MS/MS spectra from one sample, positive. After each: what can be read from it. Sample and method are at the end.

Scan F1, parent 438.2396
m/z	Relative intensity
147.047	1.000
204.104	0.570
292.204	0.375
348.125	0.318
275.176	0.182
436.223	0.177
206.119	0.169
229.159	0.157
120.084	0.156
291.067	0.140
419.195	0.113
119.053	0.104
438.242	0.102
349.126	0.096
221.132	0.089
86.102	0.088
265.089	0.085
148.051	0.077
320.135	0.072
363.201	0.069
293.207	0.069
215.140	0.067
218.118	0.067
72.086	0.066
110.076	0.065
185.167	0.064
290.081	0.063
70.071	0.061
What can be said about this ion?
The ion is C25H32N3O4+. A better scan would help confirm this. Much of the strong signal is not assigned to this ion. It comes off at 219 s.

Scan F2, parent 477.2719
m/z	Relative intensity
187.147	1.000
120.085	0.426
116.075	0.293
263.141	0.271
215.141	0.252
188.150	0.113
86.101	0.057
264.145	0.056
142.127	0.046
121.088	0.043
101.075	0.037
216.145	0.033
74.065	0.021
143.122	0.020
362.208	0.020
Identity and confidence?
Best ion formula, uncertain: C24H37N4O6+. A better scan would help confirm this. It comes off at 222 s.

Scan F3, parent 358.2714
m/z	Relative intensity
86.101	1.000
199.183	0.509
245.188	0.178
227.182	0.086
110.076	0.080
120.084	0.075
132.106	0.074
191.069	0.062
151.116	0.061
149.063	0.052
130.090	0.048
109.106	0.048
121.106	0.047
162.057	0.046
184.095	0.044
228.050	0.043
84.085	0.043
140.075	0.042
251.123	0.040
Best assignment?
The ion is C18H36N3O4+. A better scan would help confirm this. Much of the strong signal is not assigned to this ion. It comes off at 224 s.

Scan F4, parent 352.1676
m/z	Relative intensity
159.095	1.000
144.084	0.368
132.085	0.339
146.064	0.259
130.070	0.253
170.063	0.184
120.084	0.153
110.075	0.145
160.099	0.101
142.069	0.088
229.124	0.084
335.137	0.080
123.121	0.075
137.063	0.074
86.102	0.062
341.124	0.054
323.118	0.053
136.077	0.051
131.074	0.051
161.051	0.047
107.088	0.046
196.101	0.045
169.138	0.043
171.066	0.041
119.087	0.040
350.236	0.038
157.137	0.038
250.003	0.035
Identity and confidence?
The ion is C20H22N3O3+. A better scan would help confirm this. Much of the strong signal is not assigned to this ion. It comes off at 224 s.

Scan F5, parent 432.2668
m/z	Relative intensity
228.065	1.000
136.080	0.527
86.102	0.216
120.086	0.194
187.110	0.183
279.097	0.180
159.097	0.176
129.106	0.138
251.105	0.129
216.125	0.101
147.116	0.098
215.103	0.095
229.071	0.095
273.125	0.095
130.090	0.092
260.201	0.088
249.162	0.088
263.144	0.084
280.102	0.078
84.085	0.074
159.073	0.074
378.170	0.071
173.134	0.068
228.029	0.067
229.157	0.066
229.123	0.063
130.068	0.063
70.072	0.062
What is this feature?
No confident formula. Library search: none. It comes off at 225 s.

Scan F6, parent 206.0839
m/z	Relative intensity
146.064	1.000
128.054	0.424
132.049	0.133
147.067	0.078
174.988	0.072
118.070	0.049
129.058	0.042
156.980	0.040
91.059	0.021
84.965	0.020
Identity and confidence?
Best ion formula, uncertain: C11H12NO3+. Much of the strong signal is not assigned to this ion. It comes off at 226 s.

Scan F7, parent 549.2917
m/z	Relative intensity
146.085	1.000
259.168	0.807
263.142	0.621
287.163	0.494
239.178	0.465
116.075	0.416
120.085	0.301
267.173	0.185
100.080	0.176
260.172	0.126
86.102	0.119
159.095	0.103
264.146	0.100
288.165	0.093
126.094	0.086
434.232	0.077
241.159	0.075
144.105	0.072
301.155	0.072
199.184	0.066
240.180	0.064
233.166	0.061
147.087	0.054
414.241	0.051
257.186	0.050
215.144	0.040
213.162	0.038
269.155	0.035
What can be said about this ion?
Best ion formula, uncertain: C27H41N4O8+. Confidence 0.63. It comes off at 226 s.
Peak formulas, by exact mass: 434.232 C22H32N3O6+ (C5H9NO2 lost) | 414.241 C23H32N3O4+ (C4H9NO4 lost) | 287.163 C13H23N2O5+ | 267.173 C14H23N2O3+ | 263.142 C14H19N2O3+ | 259.168 C12H23N2O4+ | 241.159 C12H21N2O3+ | 239.178 C13H23N2O2+ | 233.166 C14H21N2O+ | 199.184 C11H23N2O+ | 146.085 C9H10N2+•

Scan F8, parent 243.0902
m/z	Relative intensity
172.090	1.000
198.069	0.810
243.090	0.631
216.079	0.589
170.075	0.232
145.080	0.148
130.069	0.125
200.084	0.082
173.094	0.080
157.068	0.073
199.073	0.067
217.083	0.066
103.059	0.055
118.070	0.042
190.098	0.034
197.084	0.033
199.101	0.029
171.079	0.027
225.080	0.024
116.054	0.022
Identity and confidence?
Likely lumichrome, Cc1cc2nc3[nH]c(=O)[nH]c(=O)c3nc2cc1C (C12H10N4O2, [M+H]+). It comes off at 227 s.

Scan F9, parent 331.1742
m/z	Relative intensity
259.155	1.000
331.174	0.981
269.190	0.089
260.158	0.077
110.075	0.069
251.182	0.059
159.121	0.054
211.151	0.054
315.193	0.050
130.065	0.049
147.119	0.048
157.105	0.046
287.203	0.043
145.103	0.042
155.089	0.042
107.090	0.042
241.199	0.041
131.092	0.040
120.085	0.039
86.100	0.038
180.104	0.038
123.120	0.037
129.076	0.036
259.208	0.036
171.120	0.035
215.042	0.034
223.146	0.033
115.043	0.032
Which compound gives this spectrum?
Tentative formulas, best first: C20H27O2S+ 0.10. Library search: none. It comes off at 227 s.

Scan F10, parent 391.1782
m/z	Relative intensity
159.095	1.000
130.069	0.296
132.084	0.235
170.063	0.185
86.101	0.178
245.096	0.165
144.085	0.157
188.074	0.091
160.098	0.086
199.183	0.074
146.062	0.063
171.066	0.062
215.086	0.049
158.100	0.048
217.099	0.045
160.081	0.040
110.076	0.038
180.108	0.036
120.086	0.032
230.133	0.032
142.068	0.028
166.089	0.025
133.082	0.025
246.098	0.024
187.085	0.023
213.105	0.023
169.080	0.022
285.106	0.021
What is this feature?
The ion is C22H23N4O3+. A better scan would help confirm this. Much of the strong signal is not assigned to this ion. It comes off at 230 s.

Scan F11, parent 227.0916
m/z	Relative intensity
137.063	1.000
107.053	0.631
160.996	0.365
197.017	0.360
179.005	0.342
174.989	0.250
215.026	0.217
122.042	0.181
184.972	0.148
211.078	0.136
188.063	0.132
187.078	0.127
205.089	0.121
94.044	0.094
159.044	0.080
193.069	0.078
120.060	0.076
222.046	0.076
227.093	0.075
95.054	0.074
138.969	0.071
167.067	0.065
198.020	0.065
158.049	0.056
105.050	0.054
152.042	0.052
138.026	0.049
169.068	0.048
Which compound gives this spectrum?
Best ion formula, uncertain: C11H15O5+. The call may need more than this one scan. Much of the strong signal is not assigned to this ion. It comes off at 234 s.

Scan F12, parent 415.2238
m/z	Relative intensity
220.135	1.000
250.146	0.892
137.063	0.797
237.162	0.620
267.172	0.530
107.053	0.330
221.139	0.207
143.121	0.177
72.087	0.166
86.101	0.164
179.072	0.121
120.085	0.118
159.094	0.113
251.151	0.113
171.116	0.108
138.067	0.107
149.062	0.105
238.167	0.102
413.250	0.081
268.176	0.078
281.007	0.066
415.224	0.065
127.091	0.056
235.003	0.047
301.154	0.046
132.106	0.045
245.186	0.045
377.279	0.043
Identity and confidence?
Ion C23H31N2O5+, likely [M+H]+ of C23H30N2O5; structure open. Confidence 0.86. It comes off at 235 s.
Peak formulas, by exact mass: 415.224 C23H31N2O5+ precursor | 267.172 C14H23N2O3+ (C9H8O2 lost) | 250.146 C14H20NO3+ (C9H11NO2 lost) | 237.162 C13H21N2O2+ (C10H10O3 lost) | 220.135 C13H18NO2+ (C10H13NO3 lost) | 179.072 C10H11O3+ | 171.116 C8H15N2O2+ | 159.094 C10H11N2+ | 149.062 C9H9O2+
Ranked candidates for C23H30N2O5 [M+H]+: COc1cc(CCC(=O)NCCCCNC(=O)CCc2ccc(O)cc2)ccc1O (in silico), p=0.20 | not listed, p=0.80

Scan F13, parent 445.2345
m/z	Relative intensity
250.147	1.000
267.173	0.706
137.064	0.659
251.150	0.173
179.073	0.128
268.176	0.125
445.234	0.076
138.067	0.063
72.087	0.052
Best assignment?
[M+H]+ of C24H32N2O6; best candidate, uncertain: JBIR-94, COc1cc(CCC(=O)NCCCCNC(=O)CCc2ccc(O)c(OC)c2)ccc1O. Class: Phenols. Confidence 0.67. It comes off at 237 s.
Peak formulas, by exact mass: 445.234 C24H33N2O6+ precursor | 267.173 C14H23N2O3+ (C10H10O3 lost) | 250.147 C14H20NO3+ (C10H13NO3 lost)
Ranked candidates for C24H32N2O6 [M+H]+: JBIR-94, COc1cc(CCC(=O)NCCCCNC(=O)CCc2ccc(O)c(OC)c2)ccc1O, p=0.67 | not listed, p=0.33

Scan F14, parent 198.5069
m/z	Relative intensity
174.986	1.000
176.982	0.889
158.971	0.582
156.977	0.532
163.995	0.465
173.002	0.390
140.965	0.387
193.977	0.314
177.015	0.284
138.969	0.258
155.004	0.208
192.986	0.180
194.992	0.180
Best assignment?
Likely inorganic or metal-containing ion. A better scan would help confirm this. Confidence 0.77. It comes off at 240 s.

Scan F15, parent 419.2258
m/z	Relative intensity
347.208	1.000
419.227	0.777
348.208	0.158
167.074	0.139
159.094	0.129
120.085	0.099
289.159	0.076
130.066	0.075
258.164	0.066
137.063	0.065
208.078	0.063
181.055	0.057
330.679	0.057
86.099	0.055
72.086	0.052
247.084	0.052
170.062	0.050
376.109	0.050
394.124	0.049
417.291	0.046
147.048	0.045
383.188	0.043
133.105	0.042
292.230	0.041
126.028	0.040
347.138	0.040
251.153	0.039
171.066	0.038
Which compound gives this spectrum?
Ion C18H36NaO9+, likely [M+Na]+ of C18H36O9; structure open. A better scan would help confirm this. Confidence 0.80. It comes off at 242 s.
Ranked candidates for C18H36O9 [M+Na]+: CCCOCCOCCOCCOCCOCCOCCOCCC(=O)O, p=0.05 | O=C(O)CCOCCCOCCCOCCCOCCCOCC(O)CO (in silico), p=0.03 | CC(C)OCCOCCOCCOCCOCCOCCOCCC(=O)O, p=0.03 | not listed, p=0.89

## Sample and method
Organism: Mus musculus
MS platform: impact
Extract: 50% methanol
Infection phase: post
Health: healthy
Method: LC-MS C18 positive ESI, maXis Impact
Material: feces
Latitude and longitude as deposited: 32.84 N, 117.26 W
Time: day 3 post-infection
Treatment: uninfected control
Tags: Chagas, fecal, Trypanosoma cruzi
MassIVE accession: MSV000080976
